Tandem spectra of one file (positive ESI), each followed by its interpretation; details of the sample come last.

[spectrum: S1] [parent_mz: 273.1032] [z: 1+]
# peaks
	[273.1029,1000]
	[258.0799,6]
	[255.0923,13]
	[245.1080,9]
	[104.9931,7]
Ion C18H13N2O+, likely [M+H]+ of C18H12N2O; structure open. It comes off at 516 s.
Annotated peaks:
- 245.1080 C17H13N2+
- 255.0923 C18H11N2+
- 258.0799 C17H10N2O+•
- 273.1029 C18H13N2O+ (precursor)
Ranked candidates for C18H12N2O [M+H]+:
- 24% 5,7-dihydroindolo[2,3-b]carbazol-6-ol, Oc1c2[nH]c3ccccc3c2cc2c1[nH]c1ccccc12
- 22% 11,12-dihydroindolo[2,3-a]carbazol-5-ol, Oc1cc2c3ccccc3[nH]c2c2[nH]c3ccccc3c12
- 14% O=C1C2=C3Nc4ccccc4C3C=CN2c2ccccc21
- 5% 3-(quinolin-8-ylmethylidene)-1H-indol-2-one, O=C1Nc2ccccc2C1=Cc1cccc2cccnc12
- 35% something else

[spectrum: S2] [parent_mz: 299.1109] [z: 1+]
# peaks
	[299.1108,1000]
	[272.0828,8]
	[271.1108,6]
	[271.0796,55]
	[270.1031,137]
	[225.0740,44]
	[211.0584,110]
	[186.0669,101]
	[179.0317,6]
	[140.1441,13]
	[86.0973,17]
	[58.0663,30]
Neutral losses: C2H4 to 271.0796. Low-mass fragments fit 86.0973 C5H12N+. It comes off at 524 s.

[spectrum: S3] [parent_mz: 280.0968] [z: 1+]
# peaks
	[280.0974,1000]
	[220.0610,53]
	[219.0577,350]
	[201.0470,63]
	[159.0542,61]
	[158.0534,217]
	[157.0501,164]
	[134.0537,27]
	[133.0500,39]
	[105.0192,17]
Tentative composition C18H16OP+. The selected precursor is its M+1 isotope peak. It comes off at 526 s.

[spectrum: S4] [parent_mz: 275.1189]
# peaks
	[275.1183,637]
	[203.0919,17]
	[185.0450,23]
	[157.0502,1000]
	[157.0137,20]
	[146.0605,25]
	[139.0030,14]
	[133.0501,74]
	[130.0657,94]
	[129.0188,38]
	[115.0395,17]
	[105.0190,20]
Low-mass fragments fit 130.0657 C9H8N+. It comes off at 527 s.

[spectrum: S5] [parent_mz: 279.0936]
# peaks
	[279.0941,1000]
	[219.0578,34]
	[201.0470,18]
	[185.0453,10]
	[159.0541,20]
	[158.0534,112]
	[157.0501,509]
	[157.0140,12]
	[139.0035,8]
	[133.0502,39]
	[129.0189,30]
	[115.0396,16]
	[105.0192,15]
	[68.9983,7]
Tentative composition C18H16OP+. It comes off at 528 s.

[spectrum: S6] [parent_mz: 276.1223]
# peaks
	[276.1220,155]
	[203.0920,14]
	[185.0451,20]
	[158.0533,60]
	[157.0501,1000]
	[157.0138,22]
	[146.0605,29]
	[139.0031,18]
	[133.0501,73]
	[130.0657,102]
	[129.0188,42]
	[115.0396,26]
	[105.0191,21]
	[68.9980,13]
Tentative composition C13H19NNaO4+. It comes off at 528 s.
Annotated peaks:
- 130.0657 C9H8N+
- 276.1220 C13H19NNaO4+ (precursor)

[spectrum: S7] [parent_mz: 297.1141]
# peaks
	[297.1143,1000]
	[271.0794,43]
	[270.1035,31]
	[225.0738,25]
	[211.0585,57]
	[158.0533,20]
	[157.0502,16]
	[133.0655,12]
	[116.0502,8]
Neutral losses: HCN to 270.1035. Low-mass fragments fit 116.0502 C8H6N+. It comes off at 533 s.

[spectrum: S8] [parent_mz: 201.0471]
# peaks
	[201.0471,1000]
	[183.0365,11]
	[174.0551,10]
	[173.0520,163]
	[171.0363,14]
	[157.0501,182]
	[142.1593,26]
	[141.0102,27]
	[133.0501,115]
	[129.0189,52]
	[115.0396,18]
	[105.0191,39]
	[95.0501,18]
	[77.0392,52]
Tentative composition C12H10OP+. A better scan would help confirm this. It comes off at 538 s.

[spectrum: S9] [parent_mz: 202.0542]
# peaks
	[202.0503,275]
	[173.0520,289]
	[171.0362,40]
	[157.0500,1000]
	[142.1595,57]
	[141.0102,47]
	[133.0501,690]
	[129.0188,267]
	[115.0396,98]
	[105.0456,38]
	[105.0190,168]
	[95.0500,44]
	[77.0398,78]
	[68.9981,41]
Low-mass fragments fit 115.0396 C5H7O3+. It comes off at 538 s.

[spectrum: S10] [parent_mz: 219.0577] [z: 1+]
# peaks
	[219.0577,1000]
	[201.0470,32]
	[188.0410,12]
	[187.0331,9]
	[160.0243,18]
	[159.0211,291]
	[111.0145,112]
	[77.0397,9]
Tentative composition C12H12O2P+. It comes off at 539 s.

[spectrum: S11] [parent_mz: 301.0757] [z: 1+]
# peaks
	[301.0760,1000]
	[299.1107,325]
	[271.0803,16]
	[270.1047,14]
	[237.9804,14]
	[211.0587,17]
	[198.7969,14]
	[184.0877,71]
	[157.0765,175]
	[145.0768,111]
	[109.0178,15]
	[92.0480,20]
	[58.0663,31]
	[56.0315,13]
Tentative composition C18H15NaOP+. Another ion of the same compound would help confirm this. It comes off at 548 s.

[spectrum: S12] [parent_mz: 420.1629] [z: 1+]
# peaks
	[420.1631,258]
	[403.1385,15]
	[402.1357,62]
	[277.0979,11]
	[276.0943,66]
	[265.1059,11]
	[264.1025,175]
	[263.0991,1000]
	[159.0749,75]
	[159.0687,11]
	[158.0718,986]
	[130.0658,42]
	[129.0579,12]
Low-mass fragments fit 158.0718 C9H8N3+. Tentative formulas, best first: C20H27ClN5OS+, score 0.18. It comes off at 548 s.

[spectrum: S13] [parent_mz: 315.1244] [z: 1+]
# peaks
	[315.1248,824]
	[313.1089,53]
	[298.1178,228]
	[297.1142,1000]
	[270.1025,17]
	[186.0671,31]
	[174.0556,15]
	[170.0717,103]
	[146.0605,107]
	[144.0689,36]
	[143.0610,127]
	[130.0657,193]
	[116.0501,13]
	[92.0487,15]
Ion C19H15N4O+, likely [M+H]+ of C19H14N4O; structure open. It comes off at 551 s.
Annotated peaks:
- 130.0657 C9H8N+
- 143.0610 C9H7N2+
- 146.0605 C9H8NO+
- 170.0717 C10H8N3+
- 297.1142 C19H13N4+
- 315.1248 C19H15N4O+ (precursor)
Ranked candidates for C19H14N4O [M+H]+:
- 16% O=C(NNc1ccc2ccccc2n1)c1ccc2ccccc2n1 (in silico)
- 84% something else

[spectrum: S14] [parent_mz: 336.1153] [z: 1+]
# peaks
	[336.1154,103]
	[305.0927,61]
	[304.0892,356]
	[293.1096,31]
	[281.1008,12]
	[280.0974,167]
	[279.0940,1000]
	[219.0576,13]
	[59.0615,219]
Neutral losses: CH4O to 304.0892. Tentative formulas, best first: C19H15FN3O2+, score 0.57. Top candidate: [M+H]+ of C19H14FN3O2. If C19H15FN3O2+: fragment formulas: 304.0892 C18H11FN3O+, 279.0940 C17H12FN2O+, 59.0615 C2H7N2+. It comes off at 553 s.

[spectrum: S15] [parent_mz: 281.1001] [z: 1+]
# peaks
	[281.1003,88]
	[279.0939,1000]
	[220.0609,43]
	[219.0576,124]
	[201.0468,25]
Tentative composition C12H18NaO6+. Another ion of the same compound would help confirm this. Much of the strong signal is not assigned to this ion. It comes off at 556 s.

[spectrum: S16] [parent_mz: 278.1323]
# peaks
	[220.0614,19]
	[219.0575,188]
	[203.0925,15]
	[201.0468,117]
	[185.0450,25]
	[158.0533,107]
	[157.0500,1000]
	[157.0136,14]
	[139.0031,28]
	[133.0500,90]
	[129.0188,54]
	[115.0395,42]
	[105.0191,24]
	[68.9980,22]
[M+H]+ of C12H20O7, probably Triethyl citrate, CCOC(=O)CC(O)(CC(=O)OCC)C(=O)OCC. Likely class: Carboxylic acids and derivatives. The selected precursor is its M+1 isotope peak. It comes off at 557 s.

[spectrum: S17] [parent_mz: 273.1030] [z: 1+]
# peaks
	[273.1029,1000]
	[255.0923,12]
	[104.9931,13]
Tentative composition C18H13N2O+. It comes off at 560 s.

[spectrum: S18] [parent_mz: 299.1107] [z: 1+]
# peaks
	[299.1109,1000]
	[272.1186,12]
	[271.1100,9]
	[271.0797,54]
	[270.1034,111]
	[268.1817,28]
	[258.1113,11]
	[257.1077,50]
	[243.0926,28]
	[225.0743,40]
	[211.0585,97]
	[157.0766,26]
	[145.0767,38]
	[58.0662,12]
Ion formula C12H20NaO7+; adduct and structure open. It comes off at 568 s.

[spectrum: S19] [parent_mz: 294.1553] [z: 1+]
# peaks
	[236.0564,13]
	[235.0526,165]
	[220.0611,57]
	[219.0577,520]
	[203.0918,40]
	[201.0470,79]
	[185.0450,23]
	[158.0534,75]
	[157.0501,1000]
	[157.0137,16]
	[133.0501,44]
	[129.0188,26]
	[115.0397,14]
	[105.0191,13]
[M+NH4]+ of C12H20O7, probably Triethyl citrate, CCOC(=O)CC(O)(CC(=O)OCC)C(=O)OCC. It comes off at 572 s.
Ranked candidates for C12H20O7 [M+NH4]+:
- 86% Triethyl citrate, CCOC(=O)CC(O)(CC(=O)OCC)C(=O)OCC
- 14% something else

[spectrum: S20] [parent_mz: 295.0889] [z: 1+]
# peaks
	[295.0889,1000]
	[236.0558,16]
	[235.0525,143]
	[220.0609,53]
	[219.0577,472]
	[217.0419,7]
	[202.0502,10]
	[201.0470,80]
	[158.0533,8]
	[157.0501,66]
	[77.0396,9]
[M+H]+ of C18H15O2P, probably O=P(Oc1ccccc1)(c1ccccc1)c1ccccc1. It comes off at 573 s.
Annotated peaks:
- 219.0577 C12H12O2P+
- 295.0889 C18H16O2P+ (precursor)
Ranked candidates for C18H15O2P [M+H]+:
- 74% O=P(Oc1ccccc1)(c1ccccc1)c1ccccc1
- 26% something else

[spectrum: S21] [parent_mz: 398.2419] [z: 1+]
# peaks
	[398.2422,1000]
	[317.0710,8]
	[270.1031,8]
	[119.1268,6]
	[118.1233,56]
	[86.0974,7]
Tentatively CC(C)(C)C(=O)Nc1cc(NC(=O)C(C)(C)C)cc(NC(=O)C(C)(C)C)c1 (C21H33N3O3, [M+Na]+). Another ion of the same compound would help confirm this. It comes off at 574 s.
Annotated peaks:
- 86.0974 C5H12N+
- 118.1233 C6H16NO+
- 398.2422 C21H33N3NaO3+ (precursor)

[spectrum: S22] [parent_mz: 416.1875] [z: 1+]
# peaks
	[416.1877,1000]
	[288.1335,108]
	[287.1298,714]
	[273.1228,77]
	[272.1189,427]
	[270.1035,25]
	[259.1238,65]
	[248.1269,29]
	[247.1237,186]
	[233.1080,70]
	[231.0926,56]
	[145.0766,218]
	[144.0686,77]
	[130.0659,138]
Low-mass fragments fit 145.0766 C9H9N2+, 130.0659 C9H8N+. Possible markers: 130.0659 (indole methylene). It comes off at 577 s.

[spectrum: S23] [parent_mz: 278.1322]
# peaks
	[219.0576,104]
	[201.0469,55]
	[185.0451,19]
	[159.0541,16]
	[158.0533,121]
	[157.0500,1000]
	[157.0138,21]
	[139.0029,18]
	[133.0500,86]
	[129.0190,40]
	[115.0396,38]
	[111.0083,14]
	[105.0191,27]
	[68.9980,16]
[M+H]+ of C12H20O7, probably Triethyl citrate, CCOC(=O)CC(O)(CC(=O)OCC)C(=O)OCC. Likely class: Carboxylic acids and derivatives. The selected precursor is its M+1 isotope peak. It comes off at 579 s.

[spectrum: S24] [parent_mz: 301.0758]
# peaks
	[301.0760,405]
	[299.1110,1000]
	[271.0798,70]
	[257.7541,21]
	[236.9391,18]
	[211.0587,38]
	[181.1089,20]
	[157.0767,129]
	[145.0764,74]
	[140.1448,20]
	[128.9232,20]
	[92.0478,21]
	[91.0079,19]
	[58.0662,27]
Tentative composition C18H15NaOP+. Another ion of the same compound would help confirm this. It comes off at 580 s.

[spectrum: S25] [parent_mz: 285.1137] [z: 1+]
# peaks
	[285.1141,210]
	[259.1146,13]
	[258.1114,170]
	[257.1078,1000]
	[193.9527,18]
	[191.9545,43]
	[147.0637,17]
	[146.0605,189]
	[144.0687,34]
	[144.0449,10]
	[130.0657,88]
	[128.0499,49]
Tentative composition C18H13N4+. It comes off at 581 s.

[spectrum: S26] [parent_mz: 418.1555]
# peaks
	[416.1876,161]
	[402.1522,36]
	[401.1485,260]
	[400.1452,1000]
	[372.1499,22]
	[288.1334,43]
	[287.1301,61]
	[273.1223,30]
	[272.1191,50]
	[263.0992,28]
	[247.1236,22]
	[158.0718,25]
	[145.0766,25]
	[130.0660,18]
Neutral losses: H2O to 400.1452. It comes off at 587 s.

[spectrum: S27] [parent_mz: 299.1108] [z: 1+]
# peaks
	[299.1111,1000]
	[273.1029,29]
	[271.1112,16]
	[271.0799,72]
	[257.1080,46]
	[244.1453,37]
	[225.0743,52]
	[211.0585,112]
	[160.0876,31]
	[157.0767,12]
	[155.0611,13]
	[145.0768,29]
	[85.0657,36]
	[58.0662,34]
[M+Na]+ of C12H20O7, probably Triethyl citrate, CCOC(=O)CC(O)(CC(=O)OCC)C(=O)OCC. Likely class: Carboxylic acids and derivatives. It comes off at 590 s.
Annotated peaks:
- 85.0657 C5H9O+
- 211.0585 C8H12NaO5+
- 225.0743 C9H14NaO5+
- 271.0799 C10H16NaO7+
- 299.1111 C12H20NaO7+ (precursor)
Ranked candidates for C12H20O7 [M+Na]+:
- 77% Triethyl citrate, CCOC(=O)CC(O)(CC(=O)OCC)C(=O)OCC
- 23% something else

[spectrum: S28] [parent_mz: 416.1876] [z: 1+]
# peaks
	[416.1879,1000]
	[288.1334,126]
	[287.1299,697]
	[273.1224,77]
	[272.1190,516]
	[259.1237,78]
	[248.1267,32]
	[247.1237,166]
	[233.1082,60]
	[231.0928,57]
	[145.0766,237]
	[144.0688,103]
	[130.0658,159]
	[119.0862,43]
Low-mass fragments fit 145.0766 C9H9N2+, 130.0658 C9H8N+, 119.0862 C9H11+. Possible markers: 130.0658 (indole methylene). It comes off at 598 s.

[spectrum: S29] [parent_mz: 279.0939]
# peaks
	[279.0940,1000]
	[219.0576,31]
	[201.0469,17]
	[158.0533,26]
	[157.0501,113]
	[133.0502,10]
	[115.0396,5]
Tentative composition C18H16OP+. It comes off at 600 s.

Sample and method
Organism: Homo sapiens
Instrument: Q Exactive
Material: cultured cells
Dataset: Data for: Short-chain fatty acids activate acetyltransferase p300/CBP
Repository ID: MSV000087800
